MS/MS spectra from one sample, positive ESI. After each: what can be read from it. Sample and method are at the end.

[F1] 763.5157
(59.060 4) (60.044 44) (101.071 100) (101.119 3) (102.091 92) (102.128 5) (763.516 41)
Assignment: By mass alone: 101.071 C4H9N2O+, 60.044 C2H6NO+. tR 8.8 min.

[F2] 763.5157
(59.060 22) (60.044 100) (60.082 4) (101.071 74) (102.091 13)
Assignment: By mass alone: 101.071 C4H9N2O+, 60.044 C2H6NO+, 59.060 C2H7N2+. tR 8.8 min.

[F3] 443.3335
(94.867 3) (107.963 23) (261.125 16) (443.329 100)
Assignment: Tentative composition C23H48NaO6+. This scan alone may not settle the call. tR 8.4 min.

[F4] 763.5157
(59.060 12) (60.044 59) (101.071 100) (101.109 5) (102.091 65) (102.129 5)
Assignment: By mass alone: 101.071 C4H9N2O+, 60.044 C2H6NO+, 59.060 C2H7N2+. tR 8.7 min.

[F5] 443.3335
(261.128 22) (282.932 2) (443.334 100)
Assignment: Tentative composition C23H48NaO6+. This scan alone may not settle the call. tR 8.3 min.
Peak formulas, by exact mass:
m/z 261.128 C10H22NaO6+
m/z 443.334 C23H48NaO6+ (precursor)
Structure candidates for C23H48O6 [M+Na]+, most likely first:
2-[2-[2-[2-(2-tridecoxyethoxy)ethoxy]ethoxy]ethoxy]ethanol, CCCCCCCCCCCCCOCCOCCOCCOCCOCCO (20%)
CC(C)CCCCCCCCCCOCCOCCOCCOCCOCCO (4%)
none of these (76%)

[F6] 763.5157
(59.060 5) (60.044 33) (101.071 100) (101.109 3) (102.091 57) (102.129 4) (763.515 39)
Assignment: By mass alone: 101.071 C4H9N2O+, 60.044 C2H6NO+, 59.060 C2H7N2+. tR 8.7 min.

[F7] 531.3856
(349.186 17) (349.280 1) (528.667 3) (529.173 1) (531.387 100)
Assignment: Tentative composition C27H56NaO8+. Another ion of the same compound would help confirm this. tR 8.5 min.

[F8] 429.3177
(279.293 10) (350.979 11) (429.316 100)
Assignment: Tentative composition C22H46NaO6+. This scan alone may not settle the call. tR 8.5 min.

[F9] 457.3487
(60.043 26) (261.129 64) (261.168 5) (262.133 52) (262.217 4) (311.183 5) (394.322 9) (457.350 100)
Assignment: Tentative composition C24H50NaO6+. This scan alone may not settle the call. tR 8.5 min.

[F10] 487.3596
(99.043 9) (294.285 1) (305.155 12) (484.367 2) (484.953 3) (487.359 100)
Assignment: [M+Na]+ of C25H52O7; a weak lead is CCCCCCCCCCCCCOCCOCCOCCOCCOCCOCCO or something close to it. This scan alone may not settle the call. tR 8.3 min.
Peak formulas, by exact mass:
m/z 99.043 C5H7O2+
m/z 305.155 C12H26NaO7+
m/z 487.359 C25H52NaO7+ (precursor)
Structure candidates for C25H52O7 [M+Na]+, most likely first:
CCCCCCCCCCCCCOCCOCCOCCOCCOCCOCCO (50%)
CC(C)CCCCCCCCCCOCCOCCOCCOCCOCCOCCO (3%)
none of these (47%)

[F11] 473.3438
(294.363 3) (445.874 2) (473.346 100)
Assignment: Tentative composition C24H50NaO7+. This scan alone may not settle the call. tR 8.2 min.

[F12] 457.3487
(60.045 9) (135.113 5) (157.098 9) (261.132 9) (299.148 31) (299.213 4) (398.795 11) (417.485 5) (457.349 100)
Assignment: Tentative composition C24H50NaO6+. This scan alone may not settle the call. tR 8.5 min.

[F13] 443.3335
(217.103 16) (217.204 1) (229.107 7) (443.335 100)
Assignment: Tentative composition C23H48NaO6+. This scan alone may not settle the call. tR 8.2 min.
Peak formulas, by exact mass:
m/z 217.103 C8H18NaO5+
m/z 443.335 C23H48NaO6+ (precursor)
Structure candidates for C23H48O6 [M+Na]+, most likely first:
2-[2-[2-[2-(2-tridecoxyethoxy)ethoxy]ethoxy]ethoxy]ethanol, CCCCCCCCCCCCCOCCOCCOCCOCCOCCO (16%)
CC(C)CCCCCCCCCCOCCOCCOCCOCCOCCO (3%)
none of these (81%)

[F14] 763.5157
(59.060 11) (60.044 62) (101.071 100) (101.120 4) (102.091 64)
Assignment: By mass alone: 101.071 C4H9N2O+, 60.044 C2H6NO+, 59.060 C2H7N2+. tR 8.8 min.

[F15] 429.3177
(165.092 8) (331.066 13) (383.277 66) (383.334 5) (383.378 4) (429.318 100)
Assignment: Tentative composition C22H46NaO6+. This scan alone may not settle the call. tR 8.4 min.
Peak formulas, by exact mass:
m/z 383.277 C20H40NaO5+
m/z 429.318 C22H46NaO6+ (precursor)

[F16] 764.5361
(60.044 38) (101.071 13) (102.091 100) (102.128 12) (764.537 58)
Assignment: By mass alone: 102.128 C6H16N+, 101.071 C4H9N2O+, 60.044 C2H6NO+. tR 8.6 min.

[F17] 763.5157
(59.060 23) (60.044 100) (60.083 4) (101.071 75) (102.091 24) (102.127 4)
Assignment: By mass alone: 101.071 C4H9N2O+, 60.044 C2H6NO+, 59.060 C2H7N2+. tR 8.7 min.

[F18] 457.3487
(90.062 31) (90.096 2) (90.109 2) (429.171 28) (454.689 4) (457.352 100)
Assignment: Tentative composition C24H50NaO6+. This scan alone may not settle the call. tR 8.2 min.

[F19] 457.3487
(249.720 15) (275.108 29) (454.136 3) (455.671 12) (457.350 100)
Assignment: Tentative composition C24H50NaO6+. This scan alone may not settle the call. tR 8.3 min.

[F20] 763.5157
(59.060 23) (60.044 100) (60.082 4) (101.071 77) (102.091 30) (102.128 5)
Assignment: By mass alone: 101.071 C4H9N2O+, 60.044 C2H6NO+, 59.060 C2H7N2+. tR 8.7 min.

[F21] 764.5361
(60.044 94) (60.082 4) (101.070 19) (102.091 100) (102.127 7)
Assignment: By mass alone: 102.127 C6H16N+, 101.070 C4H9N2O+, 60.044 C2H6NO+. tR 8.8 min.

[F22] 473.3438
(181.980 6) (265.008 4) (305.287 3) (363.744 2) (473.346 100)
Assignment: Tentative composition C24H50NaO7+. This scan alone may not settle the call. tR 8.3 min.

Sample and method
Organism: Thapsia garganica
Preparation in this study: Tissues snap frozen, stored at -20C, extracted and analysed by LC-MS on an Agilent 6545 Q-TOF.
Data set: Thapsia Chemical Defense
